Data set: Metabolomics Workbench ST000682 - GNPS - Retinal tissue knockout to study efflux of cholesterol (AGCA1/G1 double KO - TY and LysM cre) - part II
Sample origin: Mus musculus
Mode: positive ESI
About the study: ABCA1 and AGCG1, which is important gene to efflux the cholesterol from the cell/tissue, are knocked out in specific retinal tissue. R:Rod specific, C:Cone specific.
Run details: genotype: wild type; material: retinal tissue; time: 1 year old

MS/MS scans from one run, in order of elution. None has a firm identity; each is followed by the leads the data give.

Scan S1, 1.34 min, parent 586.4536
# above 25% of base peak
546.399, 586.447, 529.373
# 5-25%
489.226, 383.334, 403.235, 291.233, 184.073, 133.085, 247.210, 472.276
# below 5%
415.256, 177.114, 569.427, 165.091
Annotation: Best ion formula, uncertain: C29H64NO10+. The call may need more than this one scan. Much of the strong signal is not assigned to this ion.

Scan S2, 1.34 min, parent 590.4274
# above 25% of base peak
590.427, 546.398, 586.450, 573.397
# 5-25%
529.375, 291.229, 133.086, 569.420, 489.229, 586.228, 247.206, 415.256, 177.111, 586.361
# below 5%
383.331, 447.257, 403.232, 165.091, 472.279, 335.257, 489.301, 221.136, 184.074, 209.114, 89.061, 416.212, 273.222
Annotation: Best ion formula, uncertain: C31H60NO9+. Confidence 0.78.
Peaks:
165.091 = C10H13O2+
247.206 = C17H27O+
403.232 = C20H35O8+
415.256 = C21H37NO7+•
447.257 = C22H39O9+
529.375 = C29H53O8+ loss of C2H7NO
546.398 = C29H56NO8+ loss of C2H4O
573.397 = C31H57O9+ loss of NH3
590.427 = C31H60NO9+ (precursor)

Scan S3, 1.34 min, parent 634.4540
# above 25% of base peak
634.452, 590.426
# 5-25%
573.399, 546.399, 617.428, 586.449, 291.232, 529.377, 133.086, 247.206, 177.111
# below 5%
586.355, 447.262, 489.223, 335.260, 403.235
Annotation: Best ion formula, uncertain: C33H64NO10+. Confidence 0.86.
Peaks:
133.086 = C6H13O3+
247.206 = C17H27O+
291.232 = C19H31O2+
335.260 = C21H35O3+
447.262 = C22H39O9+
546.399 = C29H56NO8+ loss of C4H8O2
573.399 = C31H57O9+ loss of C2H7NO
590.426 = C31H60NO9+ loss of C2H4O
617.428 = C33H61O10+ loss of NH3

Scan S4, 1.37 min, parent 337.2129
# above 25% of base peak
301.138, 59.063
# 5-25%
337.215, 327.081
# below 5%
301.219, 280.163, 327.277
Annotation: Reads as metal adduct ion. Confidence 0.54.

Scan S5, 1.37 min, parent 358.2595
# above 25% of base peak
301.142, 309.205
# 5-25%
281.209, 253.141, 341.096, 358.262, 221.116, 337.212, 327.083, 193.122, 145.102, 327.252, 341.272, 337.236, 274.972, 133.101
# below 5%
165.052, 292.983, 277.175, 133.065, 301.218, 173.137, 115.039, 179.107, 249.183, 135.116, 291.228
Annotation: Best ion formula, uncertain: C19H36NO5+.

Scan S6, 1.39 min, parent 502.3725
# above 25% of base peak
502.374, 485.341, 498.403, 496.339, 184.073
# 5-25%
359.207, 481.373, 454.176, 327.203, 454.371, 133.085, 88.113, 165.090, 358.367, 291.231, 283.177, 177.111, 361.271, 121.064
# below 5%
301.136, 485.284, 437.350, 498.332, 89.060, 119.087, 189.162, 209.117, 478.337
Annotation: Precursor loses CH4S to 454.371. Fragments with one fitting formula: 89.060 C4H9O2+, 88.113 C5H14N+.

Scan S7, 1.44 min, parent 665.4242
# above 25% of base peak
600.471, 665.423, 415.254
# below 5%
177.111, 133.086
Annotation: Best ion formula, uncertain: C32H66KO11+. Another ion of the same compound would help confirm this. Much of the strong signal is not assigned to this ion.

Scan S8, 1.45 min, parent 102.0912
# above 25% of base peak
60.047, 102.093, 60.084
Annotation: Best ion formula, uncertain: C5H12NO+. Much of the strong signal is not assigned to this ion.

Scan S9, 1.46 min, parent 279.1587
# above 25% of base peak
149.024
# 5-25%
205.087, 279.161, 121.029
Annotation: [M+H]+ of C16H22O4; a weak lead is Dibutyl phthalate, CCCCOC(=O)c1ccccc1C(=O)OCCCC or something close to it. Likely class: Benzene and substituted derivatives. Confidence 0.52.
Peaks:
121.029 = C7H5O2+
149.024 = C8H5O3+
205.087 = C12H13O3+ loss of C4H10O
279.161 = C16H23O4+ (precursor)
Possible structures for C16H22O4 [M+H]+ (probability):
Dibutyl phthalate, CCCCOC(=O)c1ccccc1C(=O)OCCCC (0.41)
Octyl hydrogen phthalate, CCCCCCCCOC(=O)c1ccccc1C(=O)O (0.10)
Butyl isobutyl phthalate, CCCCOC(=O)c1ccccc1C(=O)OCC(C)C (0.09)
something else (0.40)

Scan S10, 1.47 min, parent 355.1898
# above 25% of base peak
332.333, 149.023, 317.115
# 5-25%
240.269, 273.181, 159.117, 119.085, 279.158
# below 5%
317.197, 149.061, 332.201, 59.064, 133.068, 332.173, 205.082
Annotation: Best ion formula, uncertain: C22H27O4+. Another ion of the same compound would help confirm this. Much of the strong signal is not assigned to this ion.

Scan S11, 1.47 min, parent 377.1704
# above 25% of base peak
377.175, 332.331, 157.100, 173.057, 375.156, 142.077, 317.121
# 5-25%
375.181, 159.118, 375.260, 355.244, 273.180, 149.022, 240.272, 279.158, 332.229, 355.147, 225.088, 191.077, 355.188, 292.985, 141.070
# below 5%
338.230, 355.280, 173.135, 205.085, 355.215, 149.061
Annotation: Best ion formula, uncertain: C22H26NaO4+. Another ion of the same compound would help confirm this.

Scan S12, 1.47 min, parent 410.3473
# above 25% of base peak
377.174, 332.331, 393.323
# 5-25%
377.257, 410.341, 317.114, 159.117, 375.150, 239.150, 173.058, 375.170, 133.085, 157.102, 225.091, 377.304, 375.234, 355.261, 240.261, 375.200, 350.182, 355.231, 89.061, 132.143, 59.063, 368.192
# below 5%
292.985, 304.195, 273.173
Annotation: Fragments with one fitting formula: 159.117 C12H15+, 157.102 C12H13+.

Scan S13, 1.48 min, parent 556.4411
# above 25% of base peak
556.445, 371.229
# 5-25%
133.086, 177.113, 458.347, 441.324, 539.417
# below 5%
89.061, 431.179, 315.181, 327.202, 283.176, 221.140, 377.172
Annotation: [M+NH4]+ of C28H58O9; a weak lead is Octaethylene glycol monododecyl ether, CCCCCCCCCCCCOCCOCCOCCOCCOCCOCCOCCOCCO or something close to it. Likely class: Organooxygen compounds. Confidence 0.70.
Peaks:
89.061 = C4H9O2+
133.086 = C6H13O3+
177.113 = C8H17O4+
283.176 = C12H27O7+
327.202 = C14H31O8+
371.229 = C16H35O9+
458.347 = C25H48NO6+ loss of C3H14O3
539.417 = C28H59O9+ loss of NH3
556.445 = C28H62NO9+ (precursor)
Possible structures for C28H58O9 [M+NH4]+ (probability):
Octaethylene glycol monododecyl ether, CCCCCCCCCCCCOCCOCCOCCOCCOCCOCCOCCOCCO (0.70)
something else (0.30)

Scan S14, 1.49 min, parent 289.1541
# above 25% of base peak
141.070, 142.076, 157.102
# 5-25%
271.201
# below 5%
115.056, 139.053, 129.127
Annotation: Ion C16H21N2O3+, likely [M+H]+ of C16H20N2O3; structure open. Confidence 0.80.
Peaks:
141.070 = C11H9+
157.102 = C12H13+

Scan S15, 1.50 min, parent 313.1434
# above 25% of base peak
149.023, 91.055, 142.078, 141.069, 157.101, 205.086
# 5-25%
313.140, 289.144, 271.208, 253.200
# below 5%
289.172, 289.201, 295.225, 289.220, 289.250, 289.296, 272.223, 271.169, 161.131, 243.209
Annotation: [M+H]+ of C19H20O4; a weak lead is Benzyl butyl phthalate, CCCCOC(=O)c1ccccc1C(=O)OCc1ccccc1 or something close to it. Likely class: Benzene and substituted derivatives. Confidence 0.58.
Peaks:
91.055 = C7H7+
141.069 = C11H9+
142.078 = C11H10+•
149.023 = C8H5O3+
157.101 = C12H13+
205.086 = C12H13O3+
313.140 = C19H21O4+ (precursor)
Possible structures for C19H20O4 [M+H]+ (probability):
Benzyl butyl phthalate, CCCCOC(=O)c1ccccc1C(=O)OCc1ccccc1 (0.58)
something else (0.42)

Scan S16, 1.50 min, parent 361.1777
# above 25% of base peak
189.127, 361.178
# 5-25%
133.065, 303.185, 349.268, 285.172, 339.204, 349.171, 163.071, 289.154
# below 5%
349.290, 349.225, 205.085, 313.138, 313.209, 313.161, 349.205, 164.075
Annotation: Best ion formula, uncertain: C22H26NaO3+. Another ion of the same compound would help confirm this. Confidence 0.81.
Peaks:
133.065 = C9H9O+
189.127 = C13H17O+
289.154 = C19H22NaO+ loss of C3H4O2
361.178 = C22H26NaO3+ (precursor)

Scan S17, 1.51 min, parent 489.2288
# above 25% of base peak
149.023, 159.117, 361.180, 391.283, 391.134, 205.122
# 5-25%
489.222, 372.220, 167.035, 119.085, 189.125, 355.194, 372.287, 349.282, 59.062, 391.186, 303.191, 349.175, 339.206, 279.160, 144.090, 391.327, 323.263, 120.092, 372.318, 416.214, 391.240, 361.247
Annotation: Fragments with one fitting formula: 159.117 C12H15+, 119.085 C9H11+.

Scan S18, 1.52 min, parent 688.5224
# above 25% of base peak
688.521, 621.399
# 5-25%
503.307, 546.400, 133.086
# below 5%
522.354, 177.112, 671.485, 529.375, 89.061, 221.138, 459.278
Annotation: Best ion formula, uncertain: C34H74NO12+.

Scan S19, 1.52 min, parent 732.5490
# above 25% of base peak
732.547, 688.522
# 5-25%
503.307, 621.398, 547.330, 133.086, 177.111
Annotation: Best ion formula, uncertain: C36H78NO13+. The call may need more than this one scan.
